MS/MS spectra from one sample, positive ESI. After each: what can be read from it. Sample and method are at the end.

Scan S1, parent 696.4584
87.047,4 89.063,47 131.075,5 133.090,100 134.094,7 175.101,7 177.117,45 178.120,5 221.146,10 265.170,4 309.201,5 353.224,3 381.200,3 397.255,3 511.240,3 679.433,19[C34H63O13+ loss of NH3] 680.433,9 696.457,21[C34H66NO13+ (precursor)]
Tentative composition C34H66NO13+. This spectrum alone may not be enough to confirm it. Elutes at 3.6 min.

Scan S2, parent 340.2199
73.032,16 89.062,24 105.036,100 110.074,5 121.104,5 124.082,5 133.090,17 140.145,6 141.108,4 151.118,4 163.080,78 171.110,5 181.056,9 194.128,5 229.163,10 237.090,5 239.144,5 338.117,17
Small ions: 140.145 C9H18N+, 89.062 C4H9O2+. Elutes at 3.6 min.

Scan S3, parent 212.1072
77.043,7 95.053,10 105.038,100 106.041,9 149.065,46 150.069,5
Tentative formulas, best first: C6H18N3O3S+ (score 0.55, explains 89%). If right, neutral C6H17N3O3S, [M+H]+. Under C6H18N3O3S+: assigned ions: 105.038 C4H9OS+, 77.043 C3H9S+. Elutes at 3.7 min.

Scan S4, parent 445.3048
89.063,9 133.091,8 177.118,5 199.093,2 233.086,100[C7H13N4O5+] 234.090,12
Tentative composition C21H41N4O6+. This scan alone may not settle the call. Elutes at 3.8 min.

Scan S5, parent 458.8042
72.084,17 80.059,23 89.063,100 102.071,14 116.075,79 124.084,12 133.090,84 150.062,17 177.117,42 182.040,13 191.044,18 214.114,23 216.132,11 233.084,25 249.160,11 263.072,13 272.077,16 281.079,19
Not annotated. Elutes at 3.8 min.

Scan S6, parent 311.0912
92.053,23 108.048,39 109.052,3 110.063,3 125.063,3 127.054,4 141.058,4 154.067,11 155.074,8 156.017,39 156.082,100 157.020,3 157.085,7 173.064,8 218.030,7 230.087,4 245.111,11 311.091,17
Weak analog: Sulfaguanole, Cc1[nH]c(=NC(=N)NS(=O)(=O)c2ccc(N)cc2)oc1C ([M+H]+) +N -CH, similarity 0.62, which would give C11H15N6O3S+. Elutes at 3.9 min.

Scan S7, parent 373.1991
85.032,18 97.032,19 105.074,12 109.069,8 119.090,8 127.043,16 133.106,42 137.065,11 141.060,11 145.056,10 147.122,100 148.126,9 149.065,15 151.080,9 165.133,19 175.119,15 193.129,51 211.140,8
Tentative composition C20H30NaO5+. This ion alone may not settle the call. Much of the strong signal is not assigned to this ion. Elutes at 4.0 min.

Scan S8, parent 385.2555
70.068,17 112.090,17 115.090,8 116.074,46 130.101,14 133.105,9 147.121,11 158.097,43[C11H12N+] 165.132,7 175.124,100[C11H15N2+] 176.125,9 193.127,9 210.155,5[C6H20N5O3+ loss of C11H13NO] 307.211,6[C11H27N6O4+ loss of C6H6] 308.195,12[C16H26N3O3+ loss of CH7N3O] 326.205,11[C16H28N3O4+ loss of CH5N3] 350.216,9[C17H28N5O3+ loss of H2O + NH3] 385.256,88[C17H33N6O4+ (precursor)]
C17H33N6O4+; most likely C17H32N6O4 as [M+H]+. No structure assigned. This scan alone may not settle the call. Elutes at 4.1 min.

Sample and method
Species: Homo sapiens
MS platform: maXis
Preparation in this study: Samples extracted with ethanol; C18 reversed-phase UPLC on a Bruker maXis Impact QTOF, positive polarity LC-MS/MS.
Material: feces
Clinical group: healthy late preterm infant
Method: C18 RP-UPLC maXis Impact positive mode
Tags: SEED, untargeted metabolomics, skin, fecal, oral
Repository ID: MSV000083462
